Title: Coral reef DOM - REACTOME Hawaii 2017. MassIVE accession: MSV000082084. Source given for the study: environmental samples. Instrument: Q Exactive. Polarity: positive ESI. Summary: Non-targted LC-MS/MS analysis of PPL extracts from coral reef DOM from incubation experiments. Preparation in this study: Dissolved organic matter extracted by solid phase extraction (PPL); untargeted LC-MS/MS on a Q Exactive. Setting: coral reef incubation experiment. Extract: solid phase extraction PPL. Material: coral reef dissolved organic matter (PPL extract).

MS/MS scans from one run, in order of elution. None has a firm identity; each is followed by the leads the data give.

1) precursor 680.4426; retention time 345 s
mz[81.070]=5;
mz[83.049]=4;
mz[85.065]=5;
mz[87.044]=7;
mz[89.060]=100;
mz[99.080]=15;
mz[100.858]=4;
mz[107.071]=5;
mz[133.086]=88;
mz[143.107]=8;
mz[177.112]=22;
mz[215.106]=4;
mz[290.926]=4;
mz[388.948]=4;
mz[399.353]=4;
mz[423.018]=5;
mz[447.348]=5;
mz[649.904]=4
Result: Low-mass fragments fit 143.107 C8H15O2+, 133.086 C6H13O3+, 107.071 C4H11O3+, 89.060 C4H9O2+, 87.044 C4H7O2+, 85.065 C5H9O+, 81.070 C6H9+. Possible markers: 133.086 (polyethylene glycol unit), 89.060 (polyethylene glycol unit).

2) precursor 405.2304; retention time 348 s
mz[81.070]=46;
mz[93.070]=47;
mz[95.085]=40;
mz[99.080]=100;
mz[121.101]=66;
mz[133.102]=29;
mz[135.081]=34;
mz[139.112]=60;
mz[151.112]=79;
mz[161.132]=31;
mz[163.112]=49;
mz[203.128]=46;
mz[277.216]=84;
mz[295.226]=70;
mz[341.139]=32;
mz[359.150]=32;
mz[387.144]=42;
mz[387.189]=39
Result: Low-mass fragments fit 163.112 C11H15O+, 161.132 C12H17+, 135.081 C9H11O+, 133.102 C10H13+, 121.101 C9H13+, 95.085 C7H11+, 93.070 C7H9+, 81.070 C6H9+.

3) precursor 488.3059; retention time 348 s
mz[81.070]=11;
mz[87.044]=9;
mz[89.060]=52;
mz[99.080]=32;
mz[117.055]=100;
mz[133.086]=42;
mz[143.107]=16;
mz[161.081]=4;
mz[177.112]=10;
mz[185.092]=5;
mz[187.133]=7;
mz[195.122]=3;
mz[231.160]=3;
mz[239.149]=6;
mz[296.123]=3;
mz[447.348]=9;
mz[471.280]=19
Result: Low-mass fragments fit 133.086 C6H13O3+, 117.055 C5H9O3+, 89.060 C4H9O2+, 87.044 C4H7O2+, 81.070 C6H9+. Possible markers: 133.086 (polyethylene glycol unit), 89.060 (polyethylene glycol unit).

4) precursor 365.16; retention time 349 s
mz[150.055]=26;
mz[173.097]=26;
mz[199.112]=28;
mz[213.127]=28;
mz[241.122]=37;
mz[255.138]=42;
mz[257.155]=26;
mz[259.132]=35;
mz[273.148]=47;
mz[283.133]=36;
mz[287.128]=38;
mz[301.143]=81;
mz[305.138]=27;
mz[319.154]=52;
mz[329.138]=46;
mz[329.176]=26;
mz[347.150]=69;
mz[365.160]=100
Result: No confident match or formula.

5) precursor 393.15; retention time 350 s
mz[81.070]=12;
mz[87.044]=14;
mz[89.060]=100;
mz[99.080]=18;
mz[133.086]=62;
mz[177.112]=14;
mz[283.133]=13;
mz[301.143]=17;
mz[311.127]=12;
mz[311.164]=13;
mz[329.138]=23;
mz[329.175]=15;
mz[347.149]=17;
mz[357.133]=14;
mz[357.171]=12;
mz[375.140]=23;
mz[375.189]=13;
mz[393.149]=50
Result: Reads as calcium adduct ion (CaC15H31NO6S+).

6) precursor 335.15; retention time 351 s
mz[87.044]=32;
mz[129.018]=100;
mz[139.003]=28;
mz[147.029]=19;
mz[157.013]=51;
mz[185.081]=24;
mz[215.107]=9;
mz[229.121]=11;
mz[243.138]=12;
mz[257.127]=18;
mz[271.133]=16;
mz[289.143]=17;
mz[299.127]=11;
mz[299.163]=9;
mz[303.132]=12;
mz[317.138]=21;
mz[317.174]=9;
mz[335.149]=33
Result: Low-mass fragments fit 87.044 C4H7O2+.

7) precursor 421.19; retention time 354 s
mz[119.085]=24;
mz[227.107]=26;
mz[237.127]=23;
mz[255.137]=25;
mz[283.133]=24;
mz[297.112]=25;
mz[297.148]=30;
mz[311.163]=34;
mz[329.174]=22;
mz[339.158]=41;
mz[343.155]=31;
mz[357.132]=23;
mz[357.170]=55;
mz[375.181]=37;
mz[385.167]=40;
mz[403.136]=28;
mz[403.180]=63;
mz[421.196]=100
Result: Reads as calcium adduct ion (CaC18H36NO5Cl+).

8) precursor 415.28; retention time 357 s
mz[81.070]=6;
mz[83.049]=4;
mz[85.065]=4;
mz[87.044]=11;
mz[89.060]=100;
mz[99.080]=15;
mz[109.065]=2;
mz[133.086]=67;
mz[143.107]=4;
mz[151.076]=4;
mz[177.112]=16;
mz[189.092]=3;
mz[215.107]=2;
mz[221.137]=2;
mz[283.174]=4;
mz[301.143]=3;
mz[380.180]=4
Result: Low-mass fragments fit 99.080 C6H11O+, 89.060 C4H9O2+, 87.044 C4H7O2+, 81.070 C6H9+. Possible markers: 89.060 (polyethylene glycol unit).
